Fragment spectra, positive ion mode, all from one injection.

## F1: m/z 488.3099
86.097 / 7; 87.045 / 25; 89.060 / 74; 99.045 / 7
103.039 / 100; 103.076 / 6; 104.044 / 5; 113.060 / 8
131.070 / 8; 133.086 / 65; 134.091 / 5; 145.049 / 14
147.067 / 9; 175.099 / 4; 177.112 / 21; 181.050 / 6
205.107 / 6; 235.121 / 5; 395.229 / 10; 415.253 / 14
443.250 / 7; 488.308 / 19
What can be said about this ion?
By mass alone: 133.086 C6H13O3+, 131.070 C6H11O3+, 113.060 C6H9O2+, 103.076 C5H11O2+, 103.039 C4H7O3+, 99.045 C5H7O2+, 89.060 C4H9O2+, 87.045 C4H7O2+, 86.097 C5H12N+. Elutes at 2.5 min.

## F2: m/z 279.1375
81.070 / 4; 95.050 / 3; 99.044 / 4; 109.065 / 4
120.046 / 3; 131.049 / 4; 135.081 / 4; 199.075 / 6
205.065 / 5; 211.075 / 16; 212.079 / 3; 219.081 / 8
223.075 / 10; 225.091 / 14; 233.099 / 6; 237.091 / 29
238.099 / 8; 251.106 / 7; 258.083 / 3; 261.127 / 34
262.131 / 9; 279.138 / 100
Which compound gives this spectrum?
C19H19O2+; most likely C19H18O2 as [M+H]+. No structure assigned. Confidence 0.87. Elutes at 2.5 min.
Peak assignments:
  81.070: C6H9+
  95.050: C6H7O+
  99.044: C5H7O2+
  109.065: C7H9O+
  131.049: C9H7O+
  135.081: C9H11O+
  199.075: C13H11O2+ (loss of C6H8)
  205.065: C15H9O+ (loss of C4H10O)
  211.075: C14H11O2+ (loss of C5H8)
  219.081: C16H11O+ (loss of C3H8O)
  223.075: C15H11O2+ (loss of C4H8)
  225.091: C15H13O2+ (loss of C4H6)
  237.091: C16H13O2+ (loss of C3H6)
  238.099: C16H14O2+•
  251.106: C17H15O2+ (loss of C2H4)
  261.127: C19H17O+ (loss of H2O)
  279.138: precursor
Possible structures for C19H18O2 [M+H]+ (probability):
  Oc1ccc2cc1-c1cc(ccc1O)CCC=CC=CC2: 0.25
  other: 0.75

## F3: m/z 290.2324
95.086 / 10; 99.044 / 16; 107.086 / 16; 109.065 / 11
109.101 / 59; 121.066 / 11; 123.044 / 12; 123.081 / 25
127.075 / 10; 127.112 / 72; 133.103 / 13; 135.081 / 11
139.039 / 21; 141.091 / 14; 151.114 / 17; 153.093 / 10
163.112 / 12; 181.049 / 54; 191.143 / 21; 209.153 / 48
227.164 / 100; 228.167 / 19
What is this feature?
C15H32NO4+; most likely C15H28O4 as [M+NH4]+. No structure assigned. Confidence 0.85. Elutes at 2.5 min.
Peak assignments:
  95.086: C7H11+
  99.044: C5H7O2+
  107.086: C8H11+
  109.065: C7H9O+
  109.101: C8H13+
  123.044: C7H7O2+
  123.081: C8H11O+
  127.075: C7H11O2+
  127.112: C8H15O+
  135.081: C9H11O+
  141.091: C8H13O2+
  191.143: C13H19O+ (loss of C2H13NO3)
  209.153: C13H21O2+ (loss of C2H11NO2)
  227.164: C13H23O3+ (loss of C2H9NO)

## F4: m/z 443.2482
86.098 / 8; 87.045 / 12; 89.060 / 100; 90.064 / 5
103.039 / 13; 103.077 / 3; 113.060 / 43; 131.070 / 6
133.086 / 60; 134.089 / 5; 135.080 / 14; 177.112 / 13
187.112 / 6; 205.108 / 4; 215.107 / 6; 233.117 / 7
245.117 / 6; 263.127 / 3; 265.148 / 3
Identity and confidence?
C19H39O11+; most likely C19H38O11 as [M+H]+. No structure assigned. Confidence 0.76. Elutes at 2.5 min.
Peak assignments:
  89.060: C4H9O2+
  103.039: C4H7O3+
  113.060: C6H9O2+
  131.070: C6H11O3+
  133.086: C6H13O3+
  135.080: C9H11O+
  177.112: C8H17O4+
  187.112: C13H15O+
  215.107: C14H15O2+
  233.117: C14H17O3+
Possible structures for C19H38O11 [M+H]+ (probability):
  O=C(O)CCOCCOCCOCCOCCOCCOCCOCCOCCO: 0.18
  COC(=O)COCCOCCOCCOCCOCCOCCOCCOCCO: 0.06
  other: 0.76

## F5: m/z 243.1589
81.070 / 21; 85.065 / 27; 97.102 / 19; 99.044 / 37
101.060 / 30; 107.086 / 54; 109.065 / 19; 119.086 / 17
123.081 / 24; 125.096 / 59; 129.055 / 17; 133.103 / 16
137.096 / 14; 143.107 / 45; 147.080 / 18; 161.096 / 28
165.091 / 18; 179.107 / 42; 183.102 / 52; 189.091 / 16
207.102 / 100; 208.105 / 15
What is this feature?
Precursor loses C6H10O4 to 97.102. By mass alone: 143.107 C8H15O2+, 137.096 C9H13O+, 129.055 C6H9O3+, 125.096 C8H13O+, 123.081 C8H11O+, 109.065 C7H9O+, 107.086 C8H11+, 101.060 C5H9O2+, 99.044 C5H7O2+, 97.102 C7H13+, 85.065 C5H9O+, 81.070 C6H9+. Elutes at 2.5 min.

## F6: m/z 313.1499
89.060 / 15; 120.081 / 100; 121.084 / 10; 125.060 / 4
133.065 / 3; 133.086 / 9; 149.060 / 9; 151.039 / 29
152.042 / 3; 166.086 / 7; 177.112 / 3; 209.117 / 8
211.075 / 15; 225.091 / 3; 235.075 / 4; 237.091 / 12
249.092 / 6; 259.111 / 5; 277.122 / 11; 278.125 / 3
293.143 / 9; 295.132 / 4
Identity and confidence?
By mass alone: 133.086 C6H13O3+, 120.081 C8H10N+, 89.060 C4H9O2+. Elutes at 2.5 min.

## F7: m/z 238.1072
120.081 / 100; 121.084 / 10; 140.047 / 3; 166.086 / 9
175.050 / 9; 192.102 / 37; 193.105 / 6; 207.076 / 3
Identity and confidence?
Tentatively N-lactoyl-phenylalanine, CC(O)C(=O)NC(Cc1ccccc1)C(=O)O (C12H15NO4, [M+H]+). Class: Carboxylic acids and derivatives. Confidence 0.58. Elutes at 2.5 min.
Peak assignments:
  120.081: C8H10N+
  166.086: C9H12NO2+ (loss of C3H4O2)
  192.102: C11H14NO2+ (loss of CH2O2)
Possible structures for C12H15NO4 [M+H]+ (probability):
  N-lactoyl-phenylalanine, CC(O)C(=O)NC(Cc1ccccc1)C(=O)O: 0.58
  3-hydroxypropionyl phenylalanine, O=C(CCO)NC(Cc1ccccc1)C(=O)O: 0.07
  other: 0.35

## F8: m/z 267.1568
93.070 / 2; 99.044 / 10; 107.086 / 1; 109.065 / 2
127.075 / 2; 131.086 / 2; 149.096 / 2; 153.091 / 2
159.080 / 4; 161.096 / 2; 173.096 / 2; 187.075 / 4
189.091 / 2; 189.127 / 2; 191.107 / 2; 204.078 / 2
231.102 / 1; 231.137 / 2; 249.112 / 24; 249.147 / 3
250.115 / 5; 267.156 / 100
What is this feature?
The ion is C13H24NaO4+. Another ion of the same compound would help confirm this. Elutes at 2.5 min.

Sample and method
Listed for the study as a whole: Homo sapiens, environmental samples
MS platform: Orbitrap (Q-Exactive)
Study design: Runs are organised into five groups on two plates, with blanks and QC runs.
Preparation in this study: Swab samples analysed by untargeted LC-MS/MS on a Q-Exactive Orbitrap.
Material: swab
